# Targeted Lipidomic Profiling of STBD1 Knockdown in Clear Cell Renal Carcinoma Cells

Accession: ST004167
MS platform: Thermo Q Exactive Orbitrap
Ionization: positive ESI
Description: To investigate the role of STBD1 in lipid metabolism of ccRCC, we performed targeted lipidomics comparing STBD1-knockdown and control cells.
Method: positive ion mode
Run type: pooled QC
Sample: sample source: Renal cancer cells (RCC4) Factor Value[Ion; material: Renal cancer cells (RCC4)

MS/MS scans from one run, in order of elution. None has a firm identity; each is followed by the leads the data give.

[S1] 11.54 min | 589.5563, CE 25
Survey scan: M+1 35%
strong (>30%): 307.300 135.117 [C10H15+] 121.102 [C9H13+] 109.102 [C8H13+] 107.086 [C8H11+] 97.102 [C7H13+] 97.065 [C6H9O+] 95.086 [C7H11+] 93.071 [C7H9+] 83.086 [C6H11+] 81.071 [C6H9+] 79.055 [C6H7+]
medium (5-30%): 589.555 [C39H73O3+ precursor] 247.242 [C18H31+] 149.133 [C11H17+] 123.117 [C9H15+] 111.117 [C8H15+] 85.102 [C6H13+]
ID: Ion formula C39H73O3+; adduct and structure open. Estimated probability 0.99.

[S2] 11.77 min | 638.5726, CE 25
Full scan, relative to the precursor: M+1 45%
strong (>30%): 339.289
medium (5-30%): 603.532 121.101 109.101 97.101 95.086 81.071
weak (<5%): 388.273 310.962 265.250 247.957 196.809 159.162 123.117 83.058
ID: Ion formula C39H76NO5+; adduct and structure open.

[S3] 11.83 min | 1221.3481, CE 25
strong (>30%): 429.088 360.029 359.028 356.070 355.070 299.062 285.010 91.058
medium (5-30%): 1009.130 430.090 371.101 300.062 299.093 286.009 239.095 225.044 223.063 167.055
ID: Reads as siloxane background ion. Estimated probability 0.95.

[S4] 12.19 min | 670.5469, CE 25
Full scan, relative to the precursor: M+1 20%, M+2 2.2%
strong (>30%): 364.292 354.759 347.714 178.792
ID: Reads as inorganic or metal-containing ion. Estimated probability 0.65.

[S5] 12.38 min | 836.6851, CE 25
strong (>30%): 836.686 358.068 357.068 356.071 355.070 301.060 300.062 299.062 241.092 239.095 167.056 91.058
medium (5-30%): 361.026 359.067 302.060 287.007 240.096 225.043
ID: No confident match or formula. The spectrum may be mixed.

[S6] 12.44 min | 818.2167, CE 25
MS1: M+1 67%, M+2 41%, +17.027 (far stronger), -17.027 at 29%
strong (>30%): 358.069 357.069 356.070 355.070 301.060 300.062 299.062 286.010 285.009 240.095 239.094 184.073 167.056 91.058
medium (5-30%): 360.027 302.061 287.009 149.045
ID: Fragments with one fitting formula: 149.045 C5H9O5+.

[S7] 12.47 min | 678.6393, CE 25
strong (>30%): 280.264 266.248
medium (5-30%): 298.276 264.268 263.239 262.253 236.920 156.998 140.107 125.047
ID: Tentative composition C43H84NO4+.

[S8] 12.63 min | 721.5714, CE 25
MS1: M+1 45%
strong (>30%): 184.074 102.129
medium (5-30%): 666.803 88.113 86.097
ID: Fragments with one fitting formula: 102.129 C6H16N+, 88.113 C5H14N+, 86.097 C5H12N+.

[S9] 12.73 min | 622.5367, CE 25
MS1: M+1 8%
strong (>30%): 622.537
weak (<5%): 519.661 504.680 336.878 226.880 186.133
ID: Reads as inorganic or metal-containing ion. Estimated probability 0.65.

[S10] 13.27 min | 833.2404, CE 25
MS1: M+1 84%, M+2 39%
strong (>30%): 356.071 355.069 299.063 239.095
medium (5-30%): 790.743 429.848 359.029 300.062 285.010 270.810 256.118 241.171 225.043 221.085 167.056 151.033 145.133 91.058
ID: Reads as siloxane background ion. Estimated probability 0.95.

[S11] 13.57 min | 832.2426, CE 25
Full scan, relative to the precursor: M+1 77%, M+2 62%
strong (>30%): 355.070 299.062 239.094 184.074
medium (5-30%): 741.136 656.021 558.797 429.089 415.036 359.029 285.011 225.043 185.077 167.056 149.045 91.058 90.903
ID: Reads as siloxane background ion. Estimated probability 0.95.

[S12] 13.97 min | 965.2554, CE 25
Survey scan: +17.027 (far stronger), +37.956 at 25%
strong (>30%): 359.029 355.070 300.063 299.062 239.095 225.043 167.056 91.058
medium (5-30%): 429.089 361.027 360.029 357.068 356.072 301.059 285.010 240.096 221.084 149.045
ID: Reads as siloxane background ion. Estimated probability 0.95.

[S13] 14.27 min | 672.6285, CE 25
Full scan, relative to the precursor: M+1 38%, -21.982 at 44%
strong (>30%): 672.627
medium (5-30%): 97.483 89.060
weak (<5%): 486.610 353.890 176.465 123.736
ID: Tentative composition C42H83NNaO3+. Another ion of the same compound would help confirm this.

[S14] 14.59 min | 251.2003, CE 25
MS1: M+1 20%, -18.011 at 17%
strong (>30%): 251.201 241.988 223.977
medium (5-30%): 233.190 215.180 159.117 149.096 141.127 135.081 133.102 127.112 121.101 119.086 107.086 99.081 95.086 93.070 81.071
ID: Ion formula C16H27O2+; adduct and structure open.

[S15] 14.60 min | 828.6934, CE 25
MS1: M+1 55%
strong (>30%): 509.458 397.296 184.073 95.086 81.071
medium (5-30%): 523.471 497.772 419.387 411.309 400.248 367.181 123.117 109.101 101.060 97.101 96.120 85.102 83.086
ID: Fragments with one fitting formula: 123.117 C9H15+, 101.060 C5H9O2+, 97.101 C7H13+, 95.086 C7H11+, 85.102 C6H13+, 83.086 C6H11+, 81.071 C6H9+.

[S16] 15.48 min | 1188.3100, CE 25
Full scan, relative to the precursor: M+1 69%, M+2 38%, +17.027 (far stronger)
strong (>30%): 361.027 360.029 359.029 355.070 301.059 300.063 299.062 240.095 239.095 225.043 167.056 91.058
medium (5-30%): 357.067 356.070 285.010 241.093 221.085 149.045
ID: Reads as siloxane background ion. Estimated probability 0.95.

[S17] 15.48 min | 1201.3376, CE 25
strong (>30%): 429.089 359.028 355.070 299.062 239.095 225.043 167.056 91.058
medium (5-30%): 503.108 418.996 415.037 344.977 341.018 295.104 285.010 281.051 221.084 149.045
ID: Reads as siloxane background ion. Estimated probability 0.95.

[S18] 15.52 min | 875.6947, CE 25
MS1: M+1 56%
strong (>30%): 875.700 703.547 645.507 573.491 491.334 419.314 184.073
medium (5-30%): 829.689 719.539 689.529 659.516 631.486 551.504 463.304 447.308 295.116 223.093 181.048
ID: Not annotated.

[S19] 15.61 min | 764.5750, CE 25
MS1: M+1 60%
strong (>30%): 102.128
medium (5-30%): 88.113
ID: Fragments with one fitting formula: 102.128 C6H16N+, 88.113 C5H14N+.

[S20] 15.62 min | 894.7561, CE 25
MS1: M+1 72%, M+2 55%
strong (>30%): 575.502 201.164 95.086 [C7H11+] 81.071 [C6H9+]
medium (5-30%): 573.491 [C37H65O4+] 531.823 435.716 313.271 173.132 149.132 145.102 [C11H13+] 135.118 [C10H15+] 131.085 [C10H11+] 121.102 [C9H13+] 109.101 [C8H13+] 97.101 [C7H13+] 83.086 [C6H11+] 79.055 [C6H7+]
ID: Ion formula C57H100NO6+; adduct and structure open. Estimated probability 0.91.

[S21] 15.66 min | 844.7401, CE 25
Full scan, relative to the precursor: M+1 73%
strong (>30%): 599.502 573.490 [C37H65O4+] 549.488 545.457 [C35H61O4+] 109.102 [C8H13+] 95.086 [C7H11+] 81.071 [C6H9+]
medium (5-30%): 571.471 547.470 261.221 184.073 [C9H12O4+•] 135.117 [C10H15+] 123.117 [C9H15+] 121.101 [C9H13+] 107.086 [C8H11+] 97.102 [C7H13+] 85.102 [C6H13+] 83.086 [C6H11+]
ID: Ion formula C53H98NO6+; adduct and structure open. Estimated probability 1.00.

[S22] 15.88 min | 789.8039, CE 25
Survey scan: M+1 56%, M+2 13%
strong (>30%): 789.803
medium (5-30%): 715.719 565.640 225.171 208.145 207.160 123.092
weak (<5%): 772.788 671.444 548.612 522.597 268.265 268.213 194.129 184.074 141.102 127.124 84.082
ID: Fragments with one fitting formula: 127.124 C7H15N2+, 123.092 C7H11N2+, 84.082 C5H10N+. Possible markers: 84.082 (lysine or pipecolate immonium).

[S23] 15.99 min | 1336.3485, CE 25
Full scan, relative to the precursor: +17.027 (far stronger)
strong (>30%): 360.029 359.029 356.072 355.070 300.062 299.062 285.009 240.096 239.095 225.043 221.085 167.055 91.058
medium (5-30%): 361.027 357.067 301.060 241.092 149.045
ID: Reads as siloxane background ion. Estimated probability 0.95.

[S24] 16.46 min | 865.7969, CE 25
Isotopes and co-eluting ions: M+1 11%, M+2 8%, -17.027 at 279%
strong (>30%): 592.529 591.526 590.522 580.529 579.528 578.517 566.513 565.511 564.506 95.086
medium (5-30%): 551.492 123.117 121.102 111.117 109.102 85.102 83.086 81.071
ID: Ion formula C53H105N2O6+; adduct and structure open. Another ion of the same compound would help confirm this.

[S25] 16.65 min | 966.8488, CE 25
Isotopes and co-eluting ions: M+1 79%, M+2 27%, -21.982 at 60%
strong (>30%): 908.777 [C58H102NO6+ (C4H10 lost)] 881.762 [C57H101O6+ (C5H11N lost)] 665.544 653.542 [C42H71NO4+•] 619.564 591.536 [C38H71O4+] 135.117 [C10H15+] 121.101 [C9H13+] 109.102 [C8H13+] 97.102 [C7H13+] 95.086 [C7H11+] 83.086 [C6H11+] 81.071 [C6H9+] 80.949
medium (5-30%): 679.566 667.564 123.117 [C9H15+] 93.070 [C7H9+]
ID: Ion formula C62H112NO6+; adduct and structure open. Estimated probability 0.94.
